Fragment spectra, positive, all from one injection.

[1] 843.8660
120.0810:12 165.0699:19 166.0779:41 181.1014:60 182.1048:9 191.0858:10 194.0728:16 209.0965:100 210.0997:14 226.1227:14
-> By mass alone: 120.0810 C8H10N+. Formula: undetermined. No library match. Retention time: 12.0 min.

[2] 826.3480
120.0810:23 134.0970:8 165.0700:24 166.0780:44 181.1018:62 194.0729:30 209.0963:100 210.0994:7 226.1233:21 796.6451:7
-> By mass alone: 134.0970 C9H12N+, 120.0810 C8H10N+. Possible markers: 120.0810 (phenylalanine immonium). Formula: undetermined. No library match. Retention time: 12.1 min.

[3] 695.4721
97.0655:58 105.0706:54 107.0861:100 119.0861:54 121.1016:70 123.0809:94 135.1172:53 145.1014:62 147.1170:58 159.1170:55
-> Ranked ion formulas (unconfirmed): C39H67O10+ (96% of fragment height). Top candidate: [M+H]+ of C39H66O10. If C39H67O10+: fragments: 159.1170 C12H15+, 147.1170 C11H15+, 145.1014 C11H13+, 135.1172 C10H15+, 123.0809 C8H11O+, 119.0861 C9H11+, 107.0861 C8H11+, 105.0706 C8H9+, 97.0655 C6H9O+. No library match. Retention time: 12.4 min.

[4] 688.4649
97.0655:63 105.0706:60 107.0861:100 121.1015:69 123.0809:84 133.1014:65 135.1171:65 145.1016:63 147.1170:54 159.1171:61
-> By mass alone: 159.1171 C12H15+, 147.1170 C11H15+, 145.1016 C11H13+, 135.1171 C10H15+, 133.1014 C10H13+, 123.0809 C8H11O+, 107.0861 C8H11+, 105.0706 C8H9+, 97.0655 C6H9O+. Ranked ion formulas (unconfirmed): C36H66NO11+ (100% of fragment height). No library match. Retention time: 12.4 min.

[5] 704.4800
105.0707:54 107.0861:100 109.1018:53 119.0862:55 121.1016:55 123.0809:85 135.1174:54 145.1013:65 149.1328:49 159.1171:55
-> By mass alone: 159.1171 C12H15+, 149.1328 C11H17+, 145.1013 C11H13+, 135.1174 C10H15+, 123.0809 C8H11O+, 119.0862 C9H11+, 109.1018 C8H13+, 107.0861 C8H11+, 105.0707 C8H9+. Ranked ion formulas (unconfirmed): C33H70NO14+ (100% of fragment height). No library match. Retention time: 12.4 min.

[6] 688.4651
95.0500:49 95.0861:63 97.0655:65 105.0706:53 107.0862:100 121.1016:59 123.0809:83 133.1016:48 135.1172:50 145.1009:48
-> By mass alone: 135.1172 C10H15+, 133.1016 C10H13+, 123.0809 C8H11O+, 107.0862 C8H11+, 105.0706 C8H9+, 97.0655 C6H9O+, 95.0861 C7H11+, 95.0500 C6H7O+. Ranked ion formulas (unconfirmed): C36H66NO11+ (95% of fragment height). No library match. Retention time: 12.2 min.

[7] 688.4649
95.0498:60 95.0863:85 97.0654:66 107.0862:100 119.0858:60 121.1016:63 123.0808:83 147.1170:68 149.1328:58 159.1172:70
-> By mass alone: 159.1172 C12H15+, 149.1328 C11H17+, 147.1170 C11H15+, 123.0808 C8H11O+, 119.0858 C9H11+, 107.0862 C8H11+, 97.0654 C6H9O+, 95.0863 C7H11+, 95.0498 C6H7O+. Ranked ion formulas (unconfirmed): C36H66NO11+ (100% of fragment height). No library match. Retention time: 12.3 min.

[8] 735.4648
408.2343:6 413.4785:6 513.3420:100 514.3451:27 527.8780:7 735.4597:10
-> Tentative composition C47H64N2O3P+. Retention time: 11.9 min.

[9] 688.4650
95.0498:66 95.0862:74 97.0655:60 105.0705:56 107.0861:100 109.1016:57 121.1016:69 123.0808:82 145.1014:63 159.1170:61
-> By mass alone: 159.1170 C12H15+, 145.1014 C11H13+, 123.0808 C8H11O+, 109.1016 C8H13+, 107.0861 C8H11+, 105.0705 C8H9+, 97.0655 C6H9O+, 95.0862 C7H11+, 95.0498 C6H7O+. Ranked ion formulas (unconfirmed): C36H66NO11+ (100% of fragment height). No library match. Retention time: 12.4 min.

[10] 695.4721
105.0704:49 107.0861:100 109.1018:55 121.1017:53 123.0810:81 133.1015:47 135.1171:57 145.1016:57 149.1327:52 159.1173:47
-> Ranked ion formulas (unconfirmed): C39H67O10+ (96% of fragment height). Top candidate: [M+H]+ of C39H66O10. If C39H67O10+: peaks explained: 159.1173 C12H15+, 149.1327 C11H17+, 145.1016 C11H13+, 135.1171 C10H15+, 133.1015 C10H13+, 123.0810 C8H11O+, 109.1018 C8H13+, 107.0861 C8H11+, 105.0704 C8H9+. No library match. Retention time: 12.3 min.

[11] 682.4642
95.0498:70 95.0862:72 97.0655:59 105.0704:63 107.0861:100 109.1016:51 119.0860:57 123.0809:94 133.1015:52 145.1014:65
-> Ranked ion formulas (unconfirmed): C36H64N3O9+ (100% of fragment height). Top candidate: [M+H]+ of C36H63N3O9. If C36H64N3O9+: fragment formulas: 145.1014 C11H13+, 133.1015 C10H13+, 123.0809 C8H11O+, 119.0860 C9H11+, 109.1016 C8H13+, 107.0861 C8H11+, 105.0704 C8H9+, 97.0655 C6H9O+, 95.0862 C7H11+, 95.0498 C6H7O+. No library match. Retention time: 12.5 min.

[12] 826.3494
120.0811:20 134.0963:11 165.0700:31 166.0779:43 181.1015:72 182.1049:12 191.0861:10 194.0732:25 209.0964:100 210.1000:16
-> By mass alone: 134.0963 C9H12N+, 120.0811 C8H10N+. Possible markers: 120.0811 (phenylalanine immonium). Formula: undetermined. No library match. Retention time: 11.9 min.

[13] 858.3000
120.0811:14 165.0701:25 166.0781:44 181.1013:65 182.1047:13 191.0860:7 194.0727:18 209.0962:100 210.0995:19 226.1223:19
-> By mass alone: 120.0811 C8H10N+. Formula: undetermined. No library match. Retention time: 12.1 min.

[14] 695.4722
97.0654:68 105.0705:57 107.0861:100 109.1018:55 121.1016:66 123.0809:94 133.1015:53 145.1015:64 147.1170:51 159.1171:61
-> Ranked ion formulas (unconfirmed): C39H67O10+ (100% of fragment height). Top candidate: [M+H]+ of C39H66O10. If C39H67O10+: main product ions: 159.1171 C12H15+, 147.1170 C11H15+, 145.1015 C11H13+, 133.1015 C10H13+, 123.0809 C8H11O+, 109.1018 C8H13+, 107.0861 C8H11+, 105.0705 C8H9+, 97.0654 C6H9O+. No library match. Retention time: 12.5 min.

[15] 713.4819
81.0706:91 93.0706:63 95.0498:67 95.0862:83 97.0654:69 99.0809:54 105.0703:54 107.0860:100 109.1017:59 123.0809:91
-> Ranked ion formulas (unconfirmed): C39H69O11+ (91% of fragment height); C37H70NaO11+ (96% of fragment height). Top candidate: [M+H]+ of C39H68O11. If C39H69O11+: assigned ions: 123.0809 C8H11O+, 109.1017 C8H13+, 107.0860 C8H11+, 105.0703 C8H9+, 99.0809 C6H11O+, 97.0654 C6H9O+, 95.0862 C7H11+, 95.0498 C6H7O+, 93.0706 C7H9+, 81.0706 C6H9+. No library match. Retention time: 12.1 min.

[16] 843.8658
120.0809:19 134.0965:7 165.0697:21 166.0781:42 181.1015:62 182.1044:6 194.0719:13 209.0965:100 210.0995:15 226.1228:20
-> By mass alone: 134.0965 C9H12N+, 120.0809 C8H10N+. Possible markers: 120.0809 (phenylalanine immonium). Formula: undetermined. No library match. Retention time: 12.1 min.

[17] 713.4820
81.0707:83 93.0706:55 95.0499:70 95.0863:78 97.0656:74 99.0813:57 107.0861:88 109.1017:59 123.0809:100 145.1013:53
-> By mass alone: 145.1013 C11H13+, 123.0809 C8H11O+, 109.1017 C8H13+, 107.0861 C8H11+, 99.0813 C6H11O+, 97.0656 C6H9O+, 95.0863 C7H11+, 95.0499 C6H7O+, 93.0706 C7H9+, 81.0707 C6H9+. Ranked ion formulas (unconfirmed): C39H69O11+ (96% of fragment height). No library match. Retention time: 12.2 min.

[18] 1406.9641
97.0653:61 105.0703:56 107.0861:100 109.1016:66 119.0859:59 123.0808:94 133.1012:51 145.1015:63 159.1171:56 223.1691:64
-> C78H136NO20+; most likely C78H132O20 as [M+NH4]+. No structure assigned. Retention time: 12.4 min.
Possible structures for C78H132O20 [M+NH4]+ (probability): Swinholide A, COC1CC(C)OC(CCC(C)C(O)C(C)C2OC(=O)C=CC(C)=CCC(O)CC3C=CCC(CC(OC)C(C)C(O)CC(O)C(C)C(C(C)C(O)C(C)CCC4CC(OC)CC(C)O4)OC(=O)C=CC(C)=CCC(O)CC4C=CCC(CC(OC)C(C)C(O)CC(O)C2C)O4)O3)C1 0.07; COC1CC(C)OC(CCC(C)C(O)C(C)C(O)C(C)C2CC(O)C(C)C(OC)CC3CC=CC(CC(O)CC=C(C)C=CC(=O)OC(C(C)CCC4CC(OC)CC(C)O4)C(C)C(O)C(C)C(O)CC(O)C(C)C(OC)CC4CC=CC(CC(O)CC=C(C)C=CC(=O)O2)O4)O3)C1 0.04; none of these 0.89
Peak formulas, by exact mass: 159.1171 C12H15+; 145.1015 C11H13+; 133.1012 C10H13+; 123.0808 C8H11O+; 119.0859 C9H11+; 109.1016 C8H13+; 107.0861 C8H11+; 105.0703 C8H9+; 97.0653 C6H9O+

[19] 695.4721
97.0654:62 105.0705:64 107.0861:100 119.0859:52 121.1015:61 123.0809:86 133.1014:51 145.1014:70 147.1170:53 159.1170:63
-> Ranked ion formulas (unconfirmed): C39H67O10+ (100% of fragment height). Top candidate: [M+H]+ of C39H66O10. If C39H67O10+: fragment formulas: 159.1170 C12H15+, 147.1170 C11H15+, 145.1014 C11H13+, 133.1014 C10H13+, 123.0809 C8H11O+, 119.0859 C9H11+, 107.0861 C8H11+, 105.0705 C8H9+, 97.0654 C6H9O+. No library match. Retention time: 12.4 min.

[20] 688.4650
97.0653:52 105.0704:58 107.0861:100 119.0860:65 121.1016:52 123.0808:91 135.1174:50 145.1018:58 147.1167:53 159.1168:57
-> By mass alone: 159.1168 C12H15+, 147.1167 C11H15+, 145.1018 C11H13+, 135.1174 C10H15+, 123.0808 C8H11O+, 119.0860 C9H11+, 107.0861 C8H11+, 105.0704 C8H9+, 97.0653 C6H9O+. Ranked ion formulas (unconfirmed): C36H66NO11+ (100% of fragment height). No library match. Retention time: 12.2 min.

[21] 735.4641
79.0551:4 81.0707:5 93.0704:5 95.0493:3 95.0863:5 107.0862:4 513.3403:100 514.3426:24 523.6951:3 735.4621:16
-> By mass alone: 95.0863 C7H11+, 93.0704 C7H9+. Formula: undetermined. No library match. Retention time: 12.3 min.

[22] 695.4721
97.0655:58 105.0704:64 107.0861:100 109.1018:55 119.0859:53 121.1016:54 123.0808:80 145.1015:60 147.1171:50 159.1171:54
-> Ranked ion formulas (unconfirmed): C39H67O10+ (100% of fragment height). Top candidate: [M+H]+ of C39H66O10. If C39H67O10+: fragments: 159.1171 C12H15+, 147.1171 C11H15+, 145.1015 C11H13+, 123.0808 C8H11O+, 119.0859 C9H11+, 109.1018 C8H13+, 107.0861 C8H11+, 105.0704 C8H9+, 97.0655 C6H9O+. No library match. Retention time: 12.5 min.

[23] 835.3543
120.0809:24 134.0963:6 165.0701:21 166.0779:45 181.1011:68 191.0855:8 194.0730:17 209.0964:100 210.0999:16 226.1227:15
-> By mass alone: 134.0963 C9H12N+, 120.0809 C8H10N+. Possible markers: 120.0809 (phenylalanine immonium). Formula: undetermined. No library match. Retention time: 11.9 min.

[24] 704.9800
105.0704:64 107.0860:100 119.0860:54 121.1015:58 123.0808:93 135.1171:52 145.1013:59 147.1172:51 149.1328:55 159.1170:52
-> By mass alone: 159.1170 C12H15+, 149.1328 C11H17+, 147.1172 C11H15+, 145.1013 C11H13+, 135.1171 C10H15+, 123.0808 C8H11O+, 119.0860 C9H11+, 107.0860 C8H11+, 105.0704 C8H9+. Formula: undetermined. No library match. Retention time: 12.4 min.

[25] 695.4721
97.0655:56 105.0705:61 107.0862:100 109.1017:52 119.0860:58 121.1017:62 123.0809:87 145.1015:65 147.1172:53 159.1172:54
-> Ranked ion formulas (unconfirmed): C39H67O10+ (100% of fragment height). Top candidate: [M+H]+ of C39H66O10. If C39H67O10+: peaks explained: 159.1172 C12H15+, 147.1172 C11H15+, 145.1015 C11H13+, 123.0809 C8H11O+, 119.0860 C9H11+, 109.1017 C8H13+, 107.0862 C8H11+, 105.0705 C8H9+, 97.0655 C6H9O+. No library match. Retention time: 12.5 min.

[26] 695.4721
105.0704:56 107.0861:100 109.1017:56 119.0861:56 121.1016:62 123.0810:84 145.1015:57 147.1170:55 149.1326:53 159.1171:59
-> Ranked ion formulas (unconfirmed): C39H67O10+ (100% of fragment height). Top candidate: [M+H]+ of C39H66O10. If C39H67O10+: fragments: 159.1171 C12H15+, 149.1326 C11H17+, 147.1170 C11H15+, 145.1015 C11H13+, 123.0810 C8H11O+, 119.0861 C9H11+, 109.1017 C8H13+, 107.0861 C8H11+, 105.0704 C8H9+. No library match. Retention time: 12.3 min.

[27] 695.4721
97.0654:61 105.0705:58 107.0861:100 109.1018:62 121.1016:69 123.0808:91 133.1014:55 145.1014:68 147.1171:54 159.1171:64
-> Ranked ion formulas (unconfirmed): C39H67O10+ (100% of fragment height). Top candidate: [M+H]+ of C39H66O10. If C39H67O10+: peaks explained: 159.1171 C12H15+, 147.1171 C11H15+, 145.1014 C11H13+, 133.1014 C10H13+, 123.0808 C8H11O+, 109.1018 C8H13+, 107.0861 C8H11+, 105.0705 C8H9+, 97.0654 C6H9O+. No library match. Retention time: 12.4 min.

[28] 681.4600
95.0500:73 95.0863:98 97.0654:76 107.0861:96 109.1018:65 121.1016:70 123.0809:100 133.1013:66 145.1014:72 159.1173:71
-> By mass alone: 159.1173 C12H15+, 145.1014 C11H13+, 133.1013 C10H13+, 123.0809 C8H11O+, 109.1018 C8H13+, 107.0861 C8H11+, 97.0654 C6H9O+, 95.0863 C7H11+, 95.0500 C6H7O+. Ranked ion formulas (unconfirmed): C37H66N2O7P+ (100% of fragment height). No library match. Retention time: 12.4 min.

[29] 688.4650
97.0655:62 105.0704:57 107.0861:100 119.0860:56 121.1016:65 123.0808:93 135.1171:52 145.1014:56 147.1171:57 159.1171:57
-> By mass alone: 159.1171 C12H15+, 147.1171 C11H15+, 145.1014 C11H13+, 135.1171 C10H15+, 123.0808 C8H11O+, 119.0860 C9H11+, 107.0861 C8H11+, 105.0704 C8H9+, 97.0655 C6H9O+. Ranked ion formulas (unconfirmed): C36H66NO11+ (100% of fragment height). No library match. Retention time: 12.5 min.

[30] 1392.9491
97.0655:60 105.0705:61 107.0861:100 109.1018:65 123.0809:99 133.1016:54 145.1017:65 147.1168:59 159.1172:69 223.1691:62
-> C77H134NO20+; most likely C77H130O20 as [M+NH4]+. No structure assigned. Retention time: 12.4 min.
Peak formulas, by exact mass: 223.1691 C14H23O2+; 159.1172 C12H15+; 147.1168 C11H15+; 145.1017 C11H13+; 133.1016 C10H13+; 123.0809 C8H11O+; 109.1018 C8H13+; 107.0861 C8H11+; 105.0705 C8H9+; 97.0655 C6H9O+

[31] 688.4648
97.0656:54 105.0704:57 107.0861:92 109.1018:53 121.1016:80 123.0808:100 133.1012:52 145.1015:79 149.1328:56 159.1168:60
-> By mass alone: 159.1168 C12H15+, 149.1328 C11H17+, 145.1015 C11H13+, 133.1012 C10H13+, 123.0808 C8H11O+, 109.1018 C8H13+, 107.0861 C8H11+, 105.0704 C8H9+, 97.0656 C6H9O+. Ranked ion formulas (unconfirmed): C36H66NO11+ (91% of fragment height). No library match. Retention time: 12.3 min.

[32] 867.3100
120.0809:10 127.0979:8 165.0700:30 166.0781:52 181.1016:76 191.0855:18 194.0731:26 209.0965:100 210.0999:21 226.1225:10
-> By mass alone: 127.0979 C5H11N4+, 120.0809 C8H10N+. Formula: undetermined. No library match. Retention time: 11.8 min.

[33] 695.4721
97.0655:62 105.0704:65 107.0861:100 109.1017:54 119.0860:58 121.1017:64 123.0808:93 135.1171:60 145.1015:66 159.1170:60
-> Ranked ion formulas (unconfirmed): C39H67O10+ (100% of fragment height). Top candidate: [M+H]+ of C39H66O10. If C39H67O10+: assigned ions: 159.1170 C12H15+, 145.1015 C11H13+, 135.1171 C10H15+, 123.0808 C8H11O+, 119.0860 C9H11+, 109.1017 C8H13+, 107.0861 C8H11+, 105.0704 C8H9+, 97.0655 C6H9O+. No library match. Retention time: 12.4 min.

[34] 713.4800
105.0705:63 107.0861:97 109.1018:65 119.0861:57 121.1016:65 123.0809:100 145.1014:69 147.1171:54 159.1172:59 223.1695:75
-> By mass alone: 159.1172 C12H15+, 147.1171 C11H15+, 145.1014 C11H13+, 123.0809 C8H11O+, 119.0861 C9H11+, 109.1018 C8H13+, 107.0861 C8H11+, 105.0705 C8H9+. Ranked ion formulas (unconfirmed): C34H69N2O13+ (100% of fragment height); C39H69O11+ (100% of fragment height). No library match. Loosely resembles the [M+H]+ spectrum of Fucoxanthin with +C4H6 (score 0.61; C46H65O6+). Retention time: 12.4 min.

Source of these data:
Organism or sample type: Theonella swinhoei
Instrument: Q Exactive
Study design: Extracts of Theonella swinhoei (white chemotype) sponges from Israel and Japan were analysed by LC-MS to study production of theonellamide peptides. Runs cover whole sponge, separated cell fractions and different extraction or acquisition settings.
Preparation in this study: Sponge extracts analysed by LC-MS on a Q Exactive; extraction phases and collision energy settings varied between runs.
Extract: 3-phase extraction
Title: Theonella swinhoei (white chemotype)
